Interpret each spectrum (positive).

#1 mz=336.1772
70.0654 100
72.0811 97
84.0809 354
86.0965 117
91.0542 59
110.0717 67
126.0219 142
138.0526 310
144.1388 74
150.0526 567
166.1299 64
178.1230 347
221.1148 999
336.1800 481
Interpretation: Best ion formula, uncertain: C16H27NNaO5+. (p = 0.66). It comes off at 163 s.
Assigned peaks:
  70.0654 C4H8N+
  72.0811 C4H10N+
  84.0809 C5H10N+
  86.0965 C5H12N+
  91.0542 C7H7+
  138.0526 C5H9NNaO2+
  144.1388 C8H18NO+
  150.0526 C6H9NNaO2+
  178.1230 C11H16NO+
  221.1148 C11H18NaO3+
  336.1800 C16H27NNaO5+ precursor

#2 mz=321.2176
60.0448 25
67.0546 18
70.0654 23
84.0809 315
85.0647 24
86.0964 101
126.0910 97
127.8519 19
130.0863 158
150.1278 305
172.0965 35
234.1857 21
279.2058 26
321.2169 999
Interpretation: Best ion formula, uncertain: C18H29N2O3+. This ion alone may not settle the call. (p = 0.65). It comes off at 162 s.
Assigned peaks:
  60.0448 C2H6NO+
  67.0546 C5H7+
  70.0654 C4H8N+
  84.0809 C5H10N+
  85.0647 C5H9O+
  86.0964 C5H12N+
  126.0910 C7H12NO+
  130.0863 C6H12NO2+
  150.1278 C10H16N+
  172.0965 C8H14NO3+
  234.1857 C15H24NO+ (loss of C3H5NO2)
  279.2058 C16H27N2O2+ (loss of C2H2O)
  321.2169 C18H29N2O3+ precursor

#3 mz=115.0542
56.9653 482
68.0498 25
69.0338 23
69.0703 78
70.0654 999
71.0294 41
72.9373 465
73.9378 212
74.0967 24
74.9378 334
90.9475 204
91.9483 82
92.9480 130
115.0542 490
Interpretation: Not annotated. It comes off at 165 s.

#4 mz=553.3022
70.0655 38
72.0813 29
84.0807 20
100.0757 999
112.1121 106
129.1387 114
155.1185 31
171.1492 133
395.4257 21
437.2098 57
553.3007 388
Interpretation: By mass alone: 171.1492 C9H19N2O+, 129.1387 C7H17N2+, 112.1121 C7H14N+, 100.0757 C5H10NO+. Ranked ion formulas (unconfirmed): C30H41N4O6+ 0.12. It comes off at 162 s.

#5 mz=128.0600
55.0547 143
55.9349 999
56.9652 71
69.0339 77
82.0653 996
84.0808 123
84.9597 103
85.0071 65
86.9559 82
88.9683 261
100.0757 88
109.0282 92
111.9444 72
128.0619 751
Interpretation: By mass alone: 82.0653 C5H8N+, 69.0339 C4H5O+, 55.0547 C4H7+. It comes off at 166 s.

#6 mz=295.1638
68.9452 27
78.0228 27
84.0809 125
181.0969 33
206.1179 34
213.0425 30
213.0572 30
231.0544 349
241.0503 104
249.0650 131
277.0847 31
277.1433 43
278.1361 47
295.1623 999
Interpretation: By mass alone: 84.0809 C5H10N+. It comes off at 163 s.

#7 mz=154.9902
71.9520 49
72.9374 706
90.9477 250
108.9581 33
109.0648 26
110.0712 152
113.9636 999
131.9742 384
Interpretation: Likely inorganic or metal-containing ion. (p = 0.80). It comes off at 166 s.

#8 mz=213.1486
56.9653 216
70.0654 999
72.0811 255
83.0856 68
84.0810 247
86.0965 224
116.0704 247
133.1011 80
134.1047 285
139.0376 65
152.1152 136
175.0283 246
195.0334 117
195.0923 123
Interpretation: By mass alone: 83.0856 C6H11+. It comes off at 162 s.

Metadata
Sample origin: Mus musculus
Mass spectrometer: Q Exactive
Preparation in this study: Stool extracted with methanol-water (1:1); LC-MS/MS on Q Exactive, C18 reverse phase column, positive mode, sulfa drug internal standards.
Run details: latitude and longitude as deposited: 42.06 N, 87.67 W; method: C18 reverse phase, positive mode, Q Exactive; extract: methanol-water (1:1); material: stool; treatment: BBS (control); sleep: ad libitum; strain: C57BL/6N; time: post stress
Study: ONR Primary - Stool
